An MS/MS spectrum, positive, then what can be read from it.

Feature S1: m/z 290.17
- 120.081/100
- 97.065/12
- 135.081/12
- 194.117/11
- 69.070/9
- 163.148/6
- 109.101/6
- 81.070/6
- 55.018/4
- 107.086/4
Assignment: Small ions: 163.148 C12H19+, 120.081 C8H10N+, 109.101 C8H13+, 97.065 C6H9O+, 81.070 C6H9+, 69.070 C5H9+. Possible markers: 120.081 (phenylalanine immonium). tR 4.6 min.

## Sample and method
Sample origin: Euphorbiaceae
Mass spectrometer: Q-Exactive Plus
Preparation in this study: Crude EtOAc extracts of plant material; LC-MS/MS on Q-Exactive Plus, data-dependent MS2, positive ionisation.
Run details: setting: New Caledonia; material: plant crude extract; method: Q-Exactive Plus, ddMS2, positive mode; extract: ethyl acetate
Study: New Caledonian Euphorbiaceae part2
